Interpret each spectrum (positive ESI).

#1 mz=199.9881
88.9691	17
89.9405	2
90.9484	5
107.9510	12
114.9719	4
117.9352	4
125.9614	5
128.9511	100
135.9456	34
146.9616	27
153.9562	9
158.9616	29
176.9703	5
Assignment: Reads as inorganic or metal-containing ion. Retention time: 20 s.

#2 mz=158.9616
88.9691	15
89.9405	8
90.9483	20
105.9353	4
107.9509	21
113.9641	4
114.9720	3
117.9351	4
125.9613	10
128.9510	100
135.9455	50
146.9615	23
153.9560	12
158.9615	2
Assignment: Reads as inorganic or metal-containing ion. Retention time: 24 s.

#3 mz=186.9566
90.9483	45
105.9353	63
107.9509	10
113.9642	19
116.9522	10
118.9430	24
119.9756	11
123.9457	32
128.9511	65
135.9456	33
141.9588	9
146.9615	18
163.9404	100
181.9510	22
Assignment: Reads as inorganic or metal-containing ion. Retention time: 25 s.

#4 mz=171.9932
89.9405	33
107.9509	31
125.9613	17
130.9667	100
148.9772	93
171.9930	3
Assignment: Reads as inorganic or metal-containing ion. Retention time: 25 s.

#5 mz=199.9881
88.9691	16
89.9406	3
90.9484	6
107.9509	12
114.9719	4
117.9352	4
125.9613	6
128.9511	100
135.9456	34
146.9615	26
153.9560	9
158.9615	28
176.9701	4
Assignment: Reads as inorganic or metal-containing ion. Retention time: 25 s.

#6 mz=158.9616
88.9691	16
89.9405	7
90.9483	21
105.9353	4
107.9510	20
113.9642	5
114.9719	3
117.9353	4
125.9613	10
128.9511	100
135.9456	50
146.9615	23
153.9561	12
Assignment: Reads as inorganic or metal-containing ion. Retention time: 30 s.

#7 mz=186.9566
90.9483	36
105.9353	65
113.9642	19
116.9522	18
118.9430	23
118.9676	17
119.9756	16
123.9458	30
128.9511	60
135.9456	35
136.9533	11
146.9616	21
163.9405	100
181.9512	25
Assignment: Reads as inorganic or metal-containing ion. Retention time: 30 s.

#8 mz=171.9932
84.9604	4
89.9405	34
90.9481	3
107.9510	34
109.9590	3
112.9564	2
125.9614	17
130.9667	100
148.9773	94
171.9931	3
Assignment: Reads as inorganic or metal-containing ion. Retention time: 30 s.

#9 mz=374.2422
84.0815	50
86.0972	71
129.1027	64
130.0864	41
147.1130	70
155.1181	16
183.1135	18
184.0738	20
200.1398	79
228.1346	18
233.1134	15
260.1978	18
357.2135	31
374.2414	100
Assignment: Tentatively asparagylleucyllysine, CC(C)CC(NC(=O)C(N)CC(N)=O)C(=O)NC(CCCCN)C(=O)O or a related isomer (C16H31N5O5, [M+H]+). Retention time: 37 s.
Peaks:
374.2414: C16H32N5O5+ (precursor)
357.2135: C16H29N4O5+ (NH3 lost)
260.1978: C12H26N3O3+
233.1134: C9H17N2O5+
228.1346: C10H18N3O3+
200.1398: C9H18N3O2+
184.0738: C9H12O4+•
183.1135: C9H15N2O2+
155.1181: C8H15N2O+
147.1130: C6H15N2O2+
130.0864: C6H12NO2+
129.1027: C6H13N2O+
86.0972: C5H12N+
84.0815: C5H10N+
Ranked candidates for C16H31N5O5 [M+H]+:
asparagylleucyllysine, CC(C)CC(NC(=O)C(N)CC(N)=O)C(=O)NC(CCCCN)C(=O)O: 20%
asparagylisoleucyllysine, CCC(C)C(NC(=O)C(N)CC(N)=O)C(=O)NC(CCCCN)C(=O)O: 7%
something else: 73%

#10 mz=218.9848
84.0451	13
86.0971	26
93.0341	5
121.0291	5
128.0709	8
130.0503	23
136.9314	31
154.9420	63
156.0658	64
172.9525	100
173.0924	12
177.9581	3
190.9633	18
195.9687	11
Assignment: Reads as inorganic or metal-containing ion. This scan alone may not settle the call. Retention time: 44 s.

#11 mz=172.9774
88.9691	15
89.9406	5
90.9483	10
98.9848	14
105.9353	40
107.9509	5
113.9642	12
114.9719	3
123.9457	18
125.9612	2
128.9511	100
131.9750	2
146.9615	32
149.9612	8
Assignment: Reads as inorganic or metal-containing ion. Retention time: 46 s.

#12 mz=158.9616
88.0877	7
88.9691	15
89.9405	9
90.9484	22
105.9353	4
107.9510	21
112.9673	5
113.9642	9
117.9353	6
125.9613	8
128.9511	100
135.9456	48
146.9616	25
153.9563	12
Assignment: Reads as inorganic or metal-containing ion. Retention time: 47 s.

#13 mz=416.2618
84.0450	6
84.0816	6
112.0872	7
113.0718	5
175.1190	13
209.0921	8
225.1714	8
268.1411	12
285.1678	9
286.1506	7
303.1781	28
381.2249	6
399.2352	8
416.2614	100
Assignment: Losses from the precursor: NH3 to 399.2352, H2O + NH3 to 381.2249. Small ions: 113.0718 C5H9N2O+, 112.0872 C5H10N3+, 84.0816 C5H10N+, 84.0450 C4H6NO+. Commonly read as 84.0816 (lysine or pipecolate immonium), 84.0450 (glutamate or glutamine fragment), though other structures fit. Retention time: 50 s.

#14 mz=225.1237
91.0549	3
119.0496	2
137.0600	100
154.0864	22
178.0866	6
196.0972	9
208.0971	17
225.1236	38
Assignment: [M+H]+ of C11H16N2O3; best candidate, uncertain: NCCC(=O)NCCc1ccc(O)c(O)c1. Retention time: 51 s.
Peaks:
225.1236: C11H17N2O3+ (precursor)
208.0971: C11H14NO3+ (NH3 lost)
196.0972: C10H14NO3+ (CH3N lost)
178.0866: C10H12NO2+ (CH5NO lost)
154.0864: C8H12NO2+ (C3H5NO lost)
137.0600: C8H9O2+ (C3H8N2O lost)
Ranked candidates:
NCCC(=O)NCCc1ccc(O)c(O)c1 as [M+H]+: 70%
N-[2-(3,4-dihydroxyphenyl)ethyl]prop-2-enamide, C=CC(=O)NCCc1ccc(O)c(O)c1 as [M+NH4]+: 6%
something else: 24%

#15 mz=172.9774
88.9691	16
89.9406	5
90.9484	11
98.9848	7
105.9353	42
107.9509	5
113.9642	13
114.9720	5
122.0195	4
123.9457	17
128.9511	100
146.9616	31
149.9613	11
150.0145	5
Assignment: Reads as inorganic or metal-containing ion. Retention time: 51 s.

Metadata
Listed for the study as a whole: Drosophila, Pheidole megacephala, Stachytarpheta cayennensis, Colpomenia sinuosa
Mass spectrometer: Q Exactive
Extract: methanol-water (4:1)
Latitude and longitude as deposited: 21.62 N, 158.02 W
Material: insect
Method: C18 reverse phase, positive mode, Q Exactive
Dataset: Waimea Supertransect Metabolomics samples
